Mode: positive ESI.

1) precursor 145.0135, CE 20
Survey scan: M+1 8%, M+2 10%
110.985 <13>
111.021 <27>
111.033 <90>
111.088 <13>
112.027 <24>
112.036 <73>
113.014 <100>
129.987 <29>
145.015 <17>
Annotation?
Composition C6H9S2+; not identified further. A better scan would help confirm this. Some main peaks are unassigned, so the spectrum may be mixed. Elutes at 0.4 min.

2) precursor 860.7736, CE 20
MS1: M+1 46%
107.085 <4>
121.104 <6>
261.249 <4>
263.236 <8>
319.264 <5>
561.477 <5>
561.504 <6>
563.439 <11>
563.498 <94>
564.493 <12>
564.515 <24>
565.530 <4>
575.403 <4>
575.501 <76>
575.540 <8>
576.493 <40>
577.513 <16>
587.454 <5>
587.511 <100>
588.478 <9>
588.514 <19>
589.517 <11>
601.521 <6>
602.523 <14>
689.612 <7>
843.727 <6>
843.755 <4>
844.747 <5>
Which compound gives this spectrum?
Tentative composition C54H102NO6+. Class: Glycerolipids. (p = 0.80). Elutes at 8.3 min.
Fragment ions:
- 689.612 C44H81O5+ (C10H21NO lost)
- 601.521 C39H69O4+
- 575.540 C38H71O3+
- 575.501 C37H67O4+
- 319.264 C21H35O2+
- 263.236 C18H31O+

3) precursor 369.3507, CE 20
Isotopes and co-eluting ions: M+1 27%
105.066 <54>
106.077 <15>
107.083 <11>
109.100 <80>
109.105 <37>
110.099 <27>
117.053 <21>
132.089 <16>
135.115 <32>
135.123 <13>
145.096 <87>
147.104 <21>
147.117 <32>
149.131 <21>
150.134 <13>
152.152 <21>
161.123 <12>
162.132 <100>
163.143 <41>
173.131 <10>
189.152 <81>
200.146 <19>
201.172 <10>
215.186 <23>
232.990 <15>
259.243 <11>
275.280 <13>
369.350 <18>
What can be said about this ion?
Composition C27H45+; not identified further. May be an in-source fragment. Some main peaks are unassigned, so the spectrum may be mixed. Elutes at 9.0 min.

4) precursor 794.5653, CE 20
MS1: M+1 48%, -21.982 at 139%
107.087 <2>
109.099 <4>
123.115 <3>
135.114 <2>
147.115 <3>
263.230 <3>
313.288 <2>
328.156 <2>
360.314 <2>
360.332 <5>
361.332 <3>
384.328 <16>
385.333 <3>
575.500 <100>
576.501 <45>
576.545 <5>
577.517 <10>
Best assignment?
Tentative composition C43H82NNaO8P+. Elutes at 4.4 min.
Fragment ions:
- 384.328 C26H42NO+

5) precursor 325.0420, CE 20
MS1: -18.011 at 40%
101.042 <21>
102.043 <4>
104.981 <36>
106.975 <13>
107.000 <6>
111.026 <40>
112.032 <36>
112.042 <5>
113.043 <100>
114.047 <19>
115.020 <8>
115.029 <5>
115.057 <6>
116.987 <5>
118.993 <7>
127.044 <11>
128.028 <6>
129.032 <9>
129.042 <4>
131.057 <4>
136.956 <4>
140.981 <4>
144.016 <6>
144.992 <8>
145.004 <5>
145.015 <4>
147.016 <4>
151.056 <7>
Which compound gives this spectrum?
Formula candidates: C14H11F2N2O3S+ (100% of fragment height). If right, neutral C14H10F2N2O3S, [M+H]+. Assuming C14H11F2N2O3S+: peaks explained: 145.004 C4H2FN2O3+, 144.992 C6H3F2S+, 129.032 C9H5O+, 118.993 C4HF2O2+, 113.043 C6H9S+, 106.975 C3HF2S+, 104.981 C3H2FOS+. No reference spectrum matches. Elutes at 0.5 min.

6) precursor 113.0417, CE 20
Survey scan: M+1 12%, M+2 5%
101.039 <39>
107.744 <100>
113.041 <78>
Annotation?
Tentative composition C6H9S+. May be an in-source fragment. Some main peaks are unassigned, so the spectrum may be mixed. Elutes at 0.4 min.

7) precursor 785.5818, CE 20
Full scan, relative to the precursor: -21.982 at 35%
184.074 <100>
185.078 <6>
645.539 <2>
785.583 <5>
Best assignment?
Probably PC 36:3, C44H82NO8P, as [M+H]+. The selected precursor is its M+1 isotope peak. (p = 0.74). Elutes at 4.5 min.

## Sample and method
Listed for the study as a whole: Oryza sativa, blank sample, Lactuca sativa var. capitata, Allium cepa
Acquired on: Waters Xevo G2 Q-Tof
Sample metadata: tissue: bulb; organism: Allium cepa
Dataset: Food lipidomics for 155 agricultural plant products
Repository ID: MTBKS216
